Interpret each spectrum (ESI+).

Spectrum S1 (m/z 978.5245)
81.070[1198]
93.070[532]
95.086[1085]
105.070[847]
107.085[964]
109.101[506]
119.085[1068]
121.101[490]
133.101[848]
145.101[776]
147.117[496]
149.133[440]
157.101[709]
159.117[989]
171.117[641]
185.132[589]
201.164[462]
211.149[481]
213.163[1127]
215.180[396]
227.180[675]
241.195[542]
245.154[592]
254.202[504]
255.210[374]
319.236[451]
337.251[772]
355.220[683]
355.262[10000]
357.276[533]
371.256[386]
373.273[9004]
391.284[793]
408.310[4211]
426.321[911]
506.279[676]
Best ion formula, uncertain: C47H80NO20+. It comes off at 6.0 min.
Peak formulas, by exact mass: m/z 81.070 C6H9+ | m/z 93.070 C7H9+ | m/z 95.086 C7H11+ | m/z 105.070 C8H9+ | m/z 107.085 C8H11+ | m/z 109.101 C8H13+ | m/z 119.085 C9H11+ | m/z 121.101 C9H13+ | m/z 133.101 C10H13+ | m/z 145.101 C11H13+ | m/z 147.117 C11H15+ | m/z 157.101 C12H13+ | m/z 159.117 C12H15+ | m/z 171.117 C13H15+ | m/z 185.132 C14H17+ | m/z 201.164 C15H21+ | m/z 211.149 C16H19+ | m/z 213.163 C16H21+ | m/z 227.180 C17H23+ | m/z 241.195 C18H25+ | m/z 245.154 C16H21O2+ | m/z 337.251 C24H33O+ | m/z 355.262 C24H35O2+ | m/z 373.273 C24H37O3+ | m/z 391.284 C24H39O4+ | m/z 408.310 C24H42NO4+ | m/z 426.321 C24H44NO5+ | m/z 506.279 C20H44NO13+

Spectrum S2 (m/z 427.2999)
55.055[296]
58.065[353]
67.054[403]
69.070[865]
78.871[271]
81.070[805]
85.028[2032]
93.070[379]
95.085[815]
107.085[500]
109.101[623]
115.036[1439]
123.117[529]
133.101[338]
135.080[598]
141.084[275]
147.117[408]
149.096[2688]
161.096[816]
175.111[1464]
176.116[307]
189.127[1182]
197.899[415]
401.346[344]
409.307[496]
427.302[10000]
Fragments with one fitting formula: 149.096 C10H13O+, 147.117 C11H15+, 135.080 C9H11O+, 133.101 C10H13+, 123.117 C9H15+, 109.101 C8H13+, 107.085 C8H11+, 95.085 C7H11+, 93.070 C7H9+, 85.028 C4H5O2+, 81.070 C6H9+, 69.070 C5H9+, 67.054 C5H7+, 58.065 C3H8N+, 55.055 C4H7+. No confident formula. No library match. It comes off at 7.3 min.

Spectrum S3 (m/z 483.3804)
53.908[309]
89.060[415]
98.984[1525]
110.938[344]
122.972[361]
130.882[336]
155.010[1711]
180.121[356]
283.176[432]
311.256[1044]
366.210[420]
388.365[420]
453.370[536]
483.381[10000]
Losses from the precursor: CH2O to 453.370. Fragments with one fitting formula: 89.060 C4H9O2+. Often a marker: 89.060 (polyethylene glycol unit); isomers are possible. No confident formula. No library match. It comes off at 8.5 min.

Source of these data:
Organism: Mus musculus
MS platform: Q Exactive
Extract: 70% methanol
Material: feces
Genotype: heterozygous Baat knockout
Title: BAAT knockout mouse metabolome
